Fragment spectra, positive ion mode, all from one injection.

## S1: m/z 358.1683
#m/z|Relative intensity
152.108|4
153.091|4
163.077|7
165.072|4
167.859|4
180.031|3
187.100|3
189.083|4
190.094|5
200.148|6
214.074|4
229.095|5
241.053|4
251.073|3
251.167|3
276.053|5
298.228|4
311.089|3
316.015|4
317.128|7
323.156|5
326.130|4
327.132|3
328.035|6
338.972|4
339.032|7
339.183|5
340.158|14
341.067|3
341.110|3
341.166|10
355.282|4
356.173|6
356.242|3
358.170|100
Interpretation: Neutral losses: H2O to 340.158. Low-mass fragments fit 152.108 C9H14NO+. It comes off at 2.4 min.

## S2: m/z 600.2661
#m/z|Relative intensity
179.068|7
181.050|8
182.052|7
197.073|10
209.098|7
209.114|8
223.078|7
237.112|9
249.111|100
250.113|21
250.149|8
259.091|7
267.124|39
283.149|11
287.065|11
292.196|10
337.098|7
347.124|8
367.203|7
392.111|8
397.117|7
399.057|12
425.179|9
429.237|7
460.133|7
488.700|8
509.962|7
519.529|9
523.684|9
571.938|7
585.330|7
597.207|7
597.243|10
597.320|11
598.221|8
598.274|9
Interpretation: Ion formula probably C28H42NO13+. Likely class: Lignan glycosides. It comes off at 2.5 min.
Peak assignments: 425.179 C21H29O9+ | 399.057 C16H15O12+ | 337.098 C9H21O13+ | 283.149 C22H19+ | 249.111 C14H17O4+ | 237.112 C13H17O4+ | 223.078 C8H15O7+ | 181.050 C9H9O4+ | 179.068 C10H11O3+

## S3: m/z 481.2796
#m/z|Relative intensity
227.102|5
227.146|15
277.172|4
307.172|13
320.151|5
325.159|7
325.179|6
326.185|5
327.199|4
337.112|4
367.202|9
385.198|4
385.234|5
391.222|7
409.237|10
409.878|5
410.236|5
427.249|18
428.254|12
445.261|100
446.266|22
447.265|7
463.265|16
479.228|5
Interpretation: Ion formula probably C26H41O8+. It comes off at 3.1 min.
Peak assignments: 463.265 C26H39O7+ (loss of H2O) | 445.261 C26H37O6+ (loss of 2 H2O) | 427.249 C26H35O5+ (loss of 3 H2O) | 409.237 C26H33O4+ (loss of H8O4) | 391.222 C26H31O3+ (loss of H10O5) | 385.234 C24H33O4+ (loss of C2H8O4) | 385.198 C23H29O5+ (loss of C3H12O3) | 327.199 C14H31O8+ | 307.172 C14H27O7+

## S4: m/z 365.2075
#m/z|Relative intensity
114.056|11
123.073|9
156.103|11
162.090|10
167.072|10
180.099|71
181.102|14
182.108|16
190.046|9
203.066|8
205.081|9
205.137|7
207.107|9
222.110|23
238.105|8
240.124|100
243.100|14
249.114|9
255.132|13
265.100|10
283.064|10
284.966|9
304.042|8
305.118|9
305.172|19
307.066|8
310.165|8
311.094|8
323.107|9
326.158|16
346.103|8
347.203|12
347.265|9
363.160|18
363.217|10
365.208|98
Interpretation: Low-mass fragments fit 114.056 C5H8NO2+. Ranked ion formulas (unconfirmed): C19H29N2O5+ 0.16. It comes off at 3.1 min.

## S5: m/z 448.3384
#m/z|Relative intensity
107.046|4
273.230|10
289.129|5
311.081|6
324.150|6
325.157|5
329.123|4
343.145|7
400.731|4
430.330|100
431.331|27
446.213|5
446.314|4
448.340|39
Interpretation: Ion formula probably C27H46NO4+. It comes off at 3.1 min.
Peak assignments: 448.340 C27H46NO4+ (precursor) | 430.330 C27H44NO3+ (loss of H2O)

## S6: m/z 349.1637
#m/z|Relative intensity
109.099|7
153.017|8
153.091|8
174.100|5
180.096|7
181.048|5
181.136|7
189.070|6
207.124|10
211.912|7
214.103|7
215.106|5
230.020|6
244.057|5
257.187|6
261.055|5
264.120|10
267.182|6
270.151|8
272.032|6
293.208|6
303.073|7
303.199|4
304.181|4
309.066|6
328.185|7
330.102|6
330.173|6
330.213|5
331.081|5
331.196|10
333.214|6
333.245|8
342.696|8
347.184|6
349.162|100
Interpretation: Ion formula probably C19H25O6+. The call may need more than this one scan. It comes off at 3.1 min.

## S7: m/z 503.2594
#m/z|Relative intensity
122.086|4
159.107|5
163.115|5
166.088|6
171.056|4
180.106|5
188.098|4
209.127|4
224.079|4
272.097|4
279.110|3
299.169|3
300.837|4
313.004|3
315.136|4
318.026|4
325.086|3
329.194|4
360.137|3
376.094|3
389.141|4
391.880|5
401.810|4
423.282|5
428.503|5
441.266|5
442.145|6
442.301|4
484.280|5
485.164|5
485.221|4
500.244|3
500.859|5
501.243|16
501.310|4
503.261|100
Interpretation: Ion formula probably C26H40NaO8+. This ion alone may not settle the call. It comes off at 3.2 min.

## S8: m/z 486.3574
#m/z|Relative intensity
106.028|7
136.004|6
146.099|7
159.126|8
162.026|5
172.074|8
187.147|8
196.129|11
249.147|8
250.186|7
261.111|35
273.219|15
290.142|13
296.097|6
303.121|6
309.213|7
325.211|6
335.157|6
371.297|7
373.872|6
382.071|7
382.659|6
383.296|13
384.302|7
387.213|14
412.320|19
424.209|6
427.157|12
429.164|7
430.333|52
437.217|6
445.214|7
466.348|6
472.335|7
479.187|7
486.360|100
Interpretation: Neutral losses: HF to 466.348. Ranked ion formulas (unconfirmed): C30H48NO4+ 0.25. It comes off at 3.4 min.

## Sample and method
Sample origin: Homo sapiens
Instrument: maXis
Clinical group: healthy
Material: feces
Study: DrugMetabolism
